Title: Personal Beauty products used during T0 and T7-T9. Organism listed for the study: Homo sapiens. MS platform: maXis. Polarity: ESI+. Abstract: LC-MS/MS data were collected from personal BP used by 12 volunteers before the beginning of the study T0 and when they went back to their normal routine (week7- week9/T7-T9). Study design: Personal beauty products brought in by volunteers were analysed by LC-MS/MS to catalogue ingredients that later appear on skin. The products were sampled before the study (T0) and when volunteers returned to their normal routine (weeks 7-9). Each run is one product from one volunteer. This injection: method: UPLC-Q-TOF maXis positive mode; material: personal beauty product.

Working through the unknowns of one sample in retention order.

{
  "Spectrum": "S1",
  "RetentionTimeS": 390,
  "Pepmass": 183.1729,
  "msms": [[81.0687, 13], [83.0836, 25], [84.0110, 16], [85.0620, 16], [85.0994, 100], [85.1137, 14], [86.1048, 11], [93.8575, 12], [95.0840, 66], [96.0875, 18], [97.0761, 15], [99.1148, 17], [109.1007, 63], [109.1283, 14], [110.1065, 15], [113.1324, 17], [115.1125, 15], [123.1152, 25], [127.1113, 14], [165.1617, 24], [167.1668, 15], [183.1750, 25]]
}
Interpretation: Best ion formula, uncertain: C12H23O+. A better scan would help confirm this. Some main peaks are unassigned, so the spectrum may be mixed.

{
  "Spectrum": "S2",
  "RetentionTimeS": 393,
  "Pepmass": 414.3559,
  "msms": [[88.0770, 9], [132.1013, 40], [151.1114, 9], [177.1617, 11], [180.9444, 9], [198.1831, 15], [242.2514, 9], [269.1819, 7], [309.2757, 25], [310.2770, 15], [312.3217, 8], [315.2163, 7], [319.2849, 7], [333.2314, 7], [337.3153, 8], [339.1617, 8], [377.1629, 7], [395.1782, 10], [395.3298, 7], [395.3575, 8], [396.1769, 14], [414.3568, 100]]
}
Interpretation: Best ion formula, uncertain: C24H48NO4+. A better scan would help confirm this.

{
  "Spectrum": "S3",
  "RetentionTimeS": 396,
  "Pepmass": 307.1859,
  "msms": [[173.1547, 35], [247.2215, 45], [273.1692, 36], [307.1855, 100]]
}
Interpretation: Ion formula C16H28NaO4+; adduct and structure open. Another ion of the same compound would help confirm this.

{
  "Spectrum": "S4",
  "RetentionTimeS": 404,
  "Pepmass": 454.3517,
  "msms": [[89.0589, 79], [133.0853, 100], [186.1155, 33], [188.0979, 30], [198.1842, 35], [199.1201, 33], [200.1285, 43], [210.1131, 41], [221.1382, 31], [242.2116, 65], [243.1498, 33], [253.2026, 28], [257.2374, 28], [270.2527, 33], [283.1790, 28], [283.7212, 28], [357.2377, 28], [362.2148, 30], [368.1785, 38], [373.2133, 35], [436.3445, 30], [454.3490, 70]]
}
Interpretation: Low-mass fragments fit 89.0589 C4H9O2+. Possible markers: 89.0589 (polyethylene glycol unit). Formula: undetermined. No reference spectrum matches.

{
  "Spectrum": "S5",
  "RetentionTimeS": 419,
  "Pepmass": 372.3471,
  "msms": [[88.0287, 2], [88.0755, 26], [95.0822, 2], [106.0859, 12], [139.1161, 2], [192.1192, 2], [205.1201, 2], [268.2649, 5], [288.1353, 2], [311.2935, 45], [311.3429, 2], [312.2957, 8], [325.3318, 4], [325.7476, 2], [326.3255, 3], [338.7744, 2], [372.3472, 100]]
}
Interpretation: Candidate ion formulas, none certain: C22H46NO3+ (49% of fragment height). Top candidate: [M+H]+ of C22H45NO3. Assuming C22H46NO3+: fragments: 311.2935 C20H39O2+, 268.2649 C17H34NO+, 106.0859 C4H12NO2+, 88.0755 C4H10NO+. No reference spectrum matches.

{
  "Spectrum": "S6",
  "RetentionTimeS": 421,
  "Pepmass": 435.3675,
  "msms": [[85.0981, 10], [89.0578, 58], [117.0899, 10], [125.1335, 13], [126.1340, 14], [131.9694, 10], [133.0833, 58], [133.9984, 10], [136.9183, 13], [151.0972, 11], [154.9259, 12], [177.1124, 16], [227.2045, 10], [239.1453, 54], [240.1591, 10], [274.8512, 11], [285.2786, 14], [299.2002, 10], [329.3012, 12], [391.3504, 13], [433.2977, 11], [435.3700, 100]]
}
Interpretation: Ion formula C24H51O6+; adduct and structure open. A better scan would help confirm this.

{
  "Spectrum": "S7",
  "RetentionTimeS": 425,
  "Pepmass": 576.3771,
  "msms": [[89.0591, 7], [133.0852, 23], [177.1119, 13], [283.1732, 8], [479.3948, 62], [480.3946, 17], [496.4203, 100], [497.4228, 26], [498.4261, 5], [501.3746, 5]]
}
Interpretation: Best ion formula, uncertain: C26H58NO10S+.

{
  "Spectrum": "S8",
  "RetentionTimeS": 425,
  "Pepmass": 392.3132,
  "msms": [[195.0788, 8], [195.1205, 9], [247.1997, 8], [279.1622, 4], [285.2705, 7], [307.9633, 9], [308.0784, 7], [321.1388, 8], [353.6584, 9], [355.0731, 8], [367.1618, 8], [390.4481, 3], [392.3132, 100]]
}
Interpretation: Ion formula C22H43NNaO3+; adduct and structure open. Another ion of the same compound would help confirm this.
